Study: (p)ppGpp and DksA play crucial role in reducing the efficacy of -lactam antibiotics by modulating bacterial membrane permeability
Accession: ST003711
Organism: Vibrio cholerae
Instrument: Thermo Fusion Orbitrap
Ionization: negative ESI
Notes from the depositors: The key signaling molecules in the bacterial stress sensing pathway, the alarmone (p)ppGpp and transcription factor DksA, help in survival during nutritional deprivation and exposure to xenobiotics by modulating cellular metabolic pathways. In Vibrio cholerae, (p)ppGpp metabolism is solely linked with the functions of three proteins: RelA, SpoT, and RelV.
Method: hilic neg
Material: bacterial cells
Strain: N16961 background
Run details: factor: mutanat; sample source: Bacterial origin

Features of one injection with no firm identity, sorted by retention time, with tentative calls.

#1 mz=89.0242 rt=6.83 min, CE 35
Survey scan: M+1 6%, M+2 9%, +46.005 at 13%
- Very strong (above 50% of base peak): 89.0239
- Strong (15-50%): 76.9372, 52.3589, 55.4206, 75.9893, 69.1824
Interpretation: Tentative composition C3H5O3-. This scan alone may not settle the call. Some main peaks are unassigned, so the spectrum may be mixed.

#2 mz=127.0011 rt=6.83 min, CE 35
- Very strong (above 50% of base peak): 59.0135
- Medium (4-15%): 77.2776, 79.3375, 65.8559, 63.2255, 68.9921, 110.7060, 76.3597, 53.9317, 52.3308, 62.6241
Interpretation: Tentative composition C3H4NaO4-. Another ion of the same compound would help confirm this. (p = 0.85).
Annotated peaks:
59.0135: C2H3O2- loss of CHNaO2

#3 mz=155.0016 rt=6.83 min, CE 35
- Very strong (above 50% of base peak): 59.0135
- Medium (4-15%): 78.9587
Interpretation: Tentative composition C3H7O5S-. This spectrum alone may not be enough to confirm it. (p = 0.84).
Ranked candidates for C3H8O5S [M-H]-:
LLQ, O=S(=O)(O)CC(O)CO, p=45%
2,2-dihydroxypropane-1-sulfonic acid, CC(O)(O)CS(=O)(=O)O, p=3%
something else, p=52%
Annotated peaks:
59.0135: C2H3O2- loss of CH4O3S

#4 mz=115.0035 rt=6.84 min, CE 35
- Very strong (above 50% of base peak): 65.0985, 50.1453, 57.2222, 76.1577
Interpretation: Ion formula C4H3O4-; adduct and structure open. This scan alone may not settle the call. Some main peaks are unassigned, so the spectrum may be mixed. The spectrum may be mixed.

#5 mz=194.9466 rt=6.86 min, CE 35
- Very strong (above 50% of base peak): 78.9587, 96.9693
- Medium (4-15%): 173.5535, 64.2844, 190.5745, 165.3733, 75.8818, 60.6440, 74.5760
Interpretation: Likely inorganic or metal-containing ion. This scan alone may not settle the call. (p = 0.78)

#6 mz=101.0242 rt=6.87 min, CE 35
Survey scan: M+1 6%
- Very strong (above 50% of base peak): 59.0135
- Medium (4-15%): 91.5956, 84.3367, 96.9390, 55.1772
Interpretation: Ion formula C4H5O3-; adduct and structure open. This scan alone may not settle the call. (p = 0.93).
Annotated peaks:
59.0135: C2H3O2- loss of C2H2O

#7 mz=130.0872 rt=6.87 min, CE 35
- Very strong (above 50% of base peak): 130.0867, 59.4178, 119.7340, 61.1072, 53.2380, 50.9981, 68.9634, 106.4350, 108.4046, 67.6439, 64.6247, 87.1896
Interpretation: Tentative composition C6H12NO2-. This scan alone may not settle the call. Some main peaks are unassigned, so the spectrum may be mixed.

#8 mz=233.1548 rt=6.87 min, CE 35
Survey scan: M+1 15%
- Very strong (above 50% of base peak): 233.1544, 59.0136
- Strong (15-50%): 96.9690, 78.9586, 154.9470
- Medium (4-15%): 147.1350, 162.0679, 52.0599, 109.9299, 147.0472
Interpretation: Tentative composition C15H21O2-.

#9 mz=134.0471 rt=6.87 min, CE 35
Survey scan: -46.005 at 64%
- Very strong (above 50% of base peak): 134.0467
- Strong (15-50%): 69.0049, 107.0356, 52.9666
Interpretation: Tentative composition C5H4N5-.

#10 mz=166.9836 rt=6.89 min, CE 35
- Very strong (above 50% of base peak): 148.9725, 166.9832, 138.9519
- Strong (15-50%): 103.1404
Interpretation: Likely inorganic or metal-containing ion. This scan alone may not settle the call. (p = 0.78)

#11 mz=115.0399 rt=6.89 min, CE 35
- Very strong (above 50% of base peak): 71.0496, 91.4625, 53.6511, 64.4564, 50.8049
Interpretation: Ion formula C5H7O3-; adduct and structure open. This scan alone may not settle the call. Some main peaks are unassigned, so the spectrum may be mixed. The spectrum may be mixed.

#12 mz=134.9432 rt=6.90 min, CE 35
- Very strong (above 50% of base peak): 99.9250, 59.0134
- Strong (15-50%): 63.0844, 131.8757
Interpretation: Likely inorganic or metal-containing ion. This scan alone may not settle the call. (p = 0.78) The spectrum may be mixed.

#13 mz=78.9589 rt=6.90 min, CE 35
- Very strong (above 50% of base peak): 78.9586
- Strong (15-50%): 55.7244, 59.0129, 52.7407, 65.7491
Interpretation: Ion formula O3P-; adduct and structure open. Possibly formed in the source.

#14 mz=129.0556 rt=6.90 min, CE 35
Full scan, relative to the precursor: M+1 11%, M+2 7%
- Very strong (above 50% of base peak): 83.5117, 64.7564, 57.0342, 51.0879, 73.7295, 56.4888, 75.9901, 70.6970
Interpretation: Ion formula C6H9O3-; adduct and structure open. This scan alone may not settle the call. Some main peaks are unassigned, so the spectrum may be mixed.

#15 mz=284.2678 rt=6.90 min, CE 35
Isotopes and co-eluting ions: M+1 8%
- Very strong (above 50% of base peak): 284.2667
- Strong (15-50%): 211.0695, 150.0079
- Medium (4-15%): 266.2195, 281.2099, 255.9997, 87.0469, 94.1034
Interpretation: Tentative composition C18H35O2-. The selected precursor is its M+1 isotope peak.

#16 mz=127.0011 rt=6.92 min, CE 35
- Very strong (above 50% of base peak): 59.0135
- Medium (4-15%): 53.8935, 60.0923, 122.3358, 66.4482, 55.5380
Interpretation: Tentative composition C3H4NaO4-. Another ion of the same compound would help confirm this. (p = 0.85).
Annotated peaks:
59.0135: C2H3O2- loss of CHNaO2

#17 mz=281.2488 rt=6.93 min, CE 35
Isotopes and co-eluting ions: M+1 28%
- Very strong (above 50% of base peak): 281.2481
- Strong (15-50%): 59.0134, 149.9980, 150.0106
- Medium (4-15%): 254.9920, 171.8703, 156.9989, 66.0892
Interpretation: Tentative composition C18H33O2-.

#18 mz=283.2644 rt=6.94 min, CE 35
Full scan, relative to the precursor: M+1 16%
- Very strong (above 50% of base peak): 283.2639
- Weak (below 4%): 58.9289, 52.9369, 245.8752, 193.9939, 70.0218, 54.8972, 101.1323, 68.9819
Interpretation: Tentative composition C18H35O2-.

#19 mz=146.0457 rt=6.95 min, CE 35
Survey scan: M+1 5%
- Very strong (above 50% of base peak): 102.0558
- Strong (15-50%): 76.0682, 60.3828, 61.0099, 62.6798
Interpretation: C5H8NO4-; most likely C5H9NO4 as [M-H]-. No structure assigned. (p = 0.96).
Ranked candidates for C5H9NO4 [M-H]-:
glutamic acid, NC(CCC(=O)O)C(=O)O, p=26%
threo-beta-Methylaspartic acid, CC(C(=O)O)C(N)C(=O)O, p=6%
3-Aminopentanedioic acid, NC(CC(=O)O)CC(=O)O, p=6%
something else, p=62%
Annotated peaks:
102.0558: C4H8NO2- loss of CO2

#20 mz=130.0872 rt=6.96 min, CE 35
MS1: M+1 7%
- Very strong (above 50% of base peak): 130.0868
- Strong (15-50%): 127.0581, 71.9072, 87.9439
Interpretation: Tentative composition C6H12NO2-. Some main peaks are unassigned, so the spectrum may be mixed.

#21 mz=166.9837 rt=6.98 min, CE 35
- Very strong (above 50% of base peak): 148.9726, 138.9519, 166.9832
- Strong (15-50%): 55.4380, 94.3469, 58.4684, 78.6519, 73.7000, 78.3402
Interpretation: Likely inorganic or metal-containing ion. This scan alone may not settle the call. (p = 0.78)

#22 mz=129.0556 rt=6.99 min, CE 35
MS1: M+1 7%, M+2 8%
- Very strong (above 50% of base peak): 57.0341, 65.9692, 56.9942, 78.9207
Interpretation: Ion formula C6H9O3-; adduct and structure open. Some main peaks are unassigned, so the spectrum may be mixed.

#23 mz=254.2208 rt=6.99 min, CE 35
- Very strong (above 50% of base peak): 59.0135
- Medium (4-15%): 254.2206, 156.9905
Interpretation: Ion formula C16H29O2-; adduct and structure open. The selected precursor is its M+1 isotope peak. (p = 0.91) The spectrum may be mixed.

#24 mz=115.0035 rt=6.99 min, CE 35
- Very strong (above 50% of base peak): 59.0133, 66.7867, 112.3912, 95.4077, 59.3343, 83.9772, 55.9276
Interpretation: Tentative composition C4H3O4-. Some main peaks are unassigned, so the spectrum may be mixed. The spectrum may be mixed.

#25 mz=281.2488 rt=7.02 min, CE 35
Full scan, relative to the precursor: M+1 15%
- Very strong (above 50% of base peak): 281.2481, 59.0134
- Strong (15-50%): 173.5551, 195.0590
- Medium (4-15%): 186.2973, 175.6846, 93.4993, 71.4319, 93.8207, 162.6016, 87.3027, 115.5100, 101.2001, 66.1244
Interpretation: Ion formula C18H33O2-; adduct and structure open. This scan alone may not settle the call. Some main peaks are unassigned, so the spectrum may be mixed.

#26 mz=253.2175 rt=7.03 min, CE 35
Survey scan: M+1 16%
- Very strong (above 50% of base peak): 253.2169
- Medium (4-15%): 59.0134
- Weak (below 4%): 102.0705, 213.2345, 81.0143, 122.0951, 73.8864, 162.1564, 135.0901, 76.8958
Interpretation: Ion formula C16H29O2-; adduct and structure open.

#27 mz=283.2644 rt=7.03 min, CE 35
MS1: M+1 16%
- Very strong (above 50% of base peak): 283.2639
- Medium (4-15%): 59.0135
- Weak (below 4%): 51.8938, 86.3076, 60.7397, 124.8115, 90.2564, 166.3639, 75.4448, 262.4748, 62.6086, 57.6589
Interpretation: Ion formula C18H35O2-; adduct and structure open. This scan alone may not settle the call.

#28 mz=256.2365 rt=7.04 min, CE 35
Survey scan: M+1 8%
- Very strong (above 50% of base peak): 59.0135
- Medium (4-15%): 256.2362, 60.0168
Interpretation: C16H31O2-; most likely C16H32O2 as [M-H]-. No structure assigned. The selected precursor is its M+1 isotope peak. (p = 0.88)

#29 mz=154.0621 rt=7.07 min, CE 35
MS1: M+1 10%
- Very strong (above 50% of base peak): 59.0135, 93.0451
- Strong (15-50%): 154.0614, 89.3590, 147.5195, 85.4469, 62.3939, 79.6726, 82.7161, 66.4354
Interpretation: C6H8N3O2-; most likely C6H9N3O2 as [M-H]-. No structure assigned. (p = 0.97).
Annotated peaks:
59.0135: C2H3O2- loss of C4H5N3
93.0451: C5H5N2- loss of CH3NO2
154.0614: precursor
